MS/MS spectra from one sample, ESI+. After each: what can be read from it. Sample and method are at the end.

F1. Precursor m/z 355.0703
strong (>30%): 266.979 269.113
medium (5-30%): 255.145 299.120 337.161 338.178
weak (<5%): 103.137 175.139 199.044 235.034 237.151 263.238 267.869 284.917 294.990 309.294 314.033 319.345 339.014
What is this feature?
Reads as siloxane background ion. A better scan would help confirm this. RT = 10.1 min

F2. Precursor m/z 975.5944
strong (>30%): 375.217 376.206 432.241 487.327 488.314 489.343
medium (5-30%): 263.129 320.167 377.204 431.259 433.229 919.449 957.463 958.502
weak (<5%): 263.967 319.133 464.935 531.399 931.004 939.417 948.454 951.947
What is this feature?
Best ion formula, uncertain: C58H87O8P2+. What was isolated is the M+2 isotope of that ion. RT = 10.5 min

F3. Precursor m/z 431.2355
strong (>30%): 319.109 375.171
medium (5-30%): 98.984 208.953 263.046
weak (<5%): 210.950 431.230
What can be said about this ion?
Precursor loses C4H8 to 375.171. Ranked ion formulas (unconfirmed): C25H36O4P+ (85% of fragment height). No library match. RT = 10.6 min

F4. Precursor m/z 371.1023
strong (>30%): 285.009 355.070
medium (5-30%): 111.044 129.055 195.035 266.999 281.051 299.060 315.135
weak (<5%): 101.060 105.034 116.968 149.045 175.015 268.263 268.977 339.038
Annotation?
Fragments with one fitting formula: 129.055 C6H9O3+, 111.044 C6H7O2+. Formula: undetermined. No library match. RT = 10.6 min

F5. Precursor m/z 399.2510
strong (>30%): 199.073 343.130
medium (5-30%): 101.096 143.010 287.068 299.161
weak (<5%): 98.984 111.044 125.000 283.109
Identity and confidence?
The ion is C18H40O7P+. Some main peaks are unassigned, so the spectrum may be mixed. RT = 10.9 min

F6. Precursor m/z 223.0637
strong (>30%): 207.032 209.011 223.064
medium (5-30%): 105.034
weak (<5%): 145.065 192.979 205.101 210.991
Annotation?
Reads as siloxane background ion. RT = 10.9 min

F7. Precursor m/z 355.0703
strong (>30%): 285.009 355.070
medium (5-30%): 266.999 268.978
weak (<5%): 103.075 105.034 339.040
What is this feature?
Reads as siloxane background ion. RT = 11.2 min

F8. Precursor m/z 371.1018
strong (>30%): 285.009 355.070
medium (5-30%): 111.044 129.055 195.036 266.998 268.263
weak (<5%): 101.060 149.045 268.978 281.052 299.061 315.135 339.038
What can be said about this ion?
Fragments with one fitting formula: 129.055 C6H9O3+, 111.044 C6H7O2+. Formula: undetermined. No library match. RT = 11.7 min

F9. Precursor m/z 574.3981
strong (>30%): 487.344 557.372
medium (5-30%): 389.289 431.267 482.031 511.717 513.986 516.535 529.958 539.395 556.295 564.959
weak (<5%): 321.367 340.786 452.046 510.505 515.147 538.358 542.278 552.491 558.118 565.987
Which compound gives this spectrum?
Precursor loses NH3 to 557.372. Formula: undetermined. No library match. RT = 11.8 min

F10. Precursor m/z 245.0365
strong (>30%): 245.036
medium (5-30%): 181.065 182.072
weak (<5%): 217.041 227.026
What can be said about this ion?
Best ion formula, uncertain: C14H10ClO2+. RT = 12.1 min.
Peak assignments: 245.036: precursor | 227.026: C14H8ClO+ (H2O lost) | 217.041: C13H10ClO+ (CO lost) | 182.072: C13H10O+• | 181.065: C13H9O+ (CHClO lost)

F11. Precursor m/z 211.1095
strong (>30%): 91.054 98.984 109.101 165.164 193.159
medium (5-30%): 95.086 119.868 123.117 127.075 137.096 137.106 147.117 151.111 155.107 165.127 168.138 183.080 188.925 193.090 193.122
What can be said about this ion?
Best ion formula, uncertain: C8H20O4P+. This spectrum alone may not be enough to confirm it. RT = 12.2 min

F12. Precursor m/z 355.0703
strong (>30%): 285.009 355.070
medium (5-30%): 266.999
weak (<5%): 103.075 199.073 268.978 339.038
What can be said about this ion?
Reads as siloxane background ion. RT = 12.2 min

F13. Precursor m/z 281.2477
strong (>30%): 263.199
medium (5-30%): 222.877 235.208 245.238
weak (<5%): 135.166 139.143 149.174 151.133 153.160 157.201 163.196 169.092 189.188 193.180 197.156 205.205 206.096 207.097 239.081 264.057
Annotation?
The ion is C18H33O2+. A better scan would help confirm this. Some main peaks are unassigned, so the spectrum may be mixed. RT = 12.6 min

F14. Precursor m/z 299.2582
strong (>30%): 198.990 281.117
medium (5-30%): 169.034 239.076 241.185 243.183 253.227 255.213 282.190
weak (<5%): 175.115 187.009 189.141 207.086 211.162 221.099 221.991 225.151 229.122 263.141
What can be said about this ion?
Best ion formula, uncertain: C18H35O3+. A better scan would help confirm this. Some main peaks are unassigned, so the spectrum may be mixed. RT = 12.7 min

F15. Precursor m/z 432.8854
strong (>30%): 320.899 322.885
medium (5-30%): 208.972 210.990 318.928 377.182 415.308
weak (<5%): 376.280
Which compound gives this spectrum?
Reads as inorganic or metal-containing ion. RT = 12.7 min

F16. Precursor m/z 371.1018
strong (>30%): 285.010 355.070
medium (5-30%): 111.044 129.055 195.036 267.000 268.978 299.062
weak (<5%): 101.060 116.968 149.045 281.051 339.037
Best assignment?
Fragments with one fitting formula: 129.055 C6H9O3+, 111.044 C6H7O2+. Formula: undetermined. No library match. RT = 12.7 min

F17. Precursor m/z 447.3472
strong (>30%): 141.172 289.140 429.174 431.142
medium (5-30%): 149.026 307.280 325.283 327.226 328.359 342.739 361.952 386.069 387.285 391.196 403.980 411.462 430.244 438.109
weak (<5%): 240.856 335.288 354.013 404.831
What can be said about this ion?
Best ion formula, uncertain: C28H47O4+. Some main peaks are unassigned, so the spectrum may be mixed. RT = 12.8 min

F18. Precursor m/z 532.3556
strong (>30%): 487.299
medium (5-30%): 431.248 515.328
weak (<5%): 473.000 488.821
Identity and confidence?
Precursor loses NH3 to 515.328, C2H7N to 487.299. Ranked ion formulas (unconfirmed): C30H50N3O3S+ (73% of fragment height). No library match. RT = 13.0 min

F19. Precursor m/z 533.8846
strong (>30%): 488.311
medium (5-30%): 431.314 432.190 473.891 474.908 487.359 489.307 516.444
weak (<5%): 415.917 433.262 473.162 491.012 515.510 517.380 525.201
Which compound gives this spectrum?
Reads as inorganic or metal-containing ion. A better scan would help confirm this. RT = 13.2 min

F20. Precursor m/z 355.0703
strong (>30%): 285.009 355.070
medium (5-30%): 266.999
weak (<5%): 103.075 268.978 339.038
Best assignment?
Reads as siloxane background ion. RT = 13.3 min

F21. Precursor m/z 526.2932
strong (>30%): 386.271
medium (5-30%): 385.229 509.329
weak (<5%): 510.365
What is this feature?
[M+H]+ of C30H35N7O2; a weak lead is Almonertinib, C=CC(=O)Nc1cc(Nc2nccc(-c3cn(C4CC4)c4ccccc34)n2)c(OC)cc1N(C)CCN(C)C or something close to it. RT = 14.1 min.
Peak assignments: 386.271: C27H34N2+• | 385.229: C26H29N2O+ (C4H7N5O lost)
Possible structures for C30H35N7O2 [M+H]+ (probability): Almonertinib, C=CC(=O)Nc1cc(Nc2nccc(-c3cn(C4CC4)c4ccccc34)n2)c(OC)cc1N(C)CCN(C)C: 49% | not listed: 51%

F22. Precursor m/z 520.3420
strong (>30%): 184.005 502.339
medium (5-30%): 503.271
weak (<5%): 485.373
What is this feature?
Best ion formula, uncertain: C26H51NO7P+. A better scan would help confirm this. Some main peaks are unassigned, so the spectrum may be mixed. RT = 14.3 min

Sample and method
Source: Homo sapiens
Acquired on: LTQ Orbitrap Velos
Preparation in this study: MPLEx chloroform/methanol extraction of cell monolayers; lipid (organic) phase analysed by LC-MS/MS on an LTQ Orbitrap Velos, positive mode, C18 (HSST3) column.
Strain: Calu-3
Extract: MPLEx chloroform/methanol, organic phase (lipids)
Material: cultured lung cells, lipid extract
Time: 0 h
Method: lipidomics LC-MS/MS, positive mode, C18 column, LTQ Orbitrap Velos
Treatment: mock infection
Study: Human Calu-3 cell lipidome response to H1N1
Tags: omics, lipidomics, H7N9
Repository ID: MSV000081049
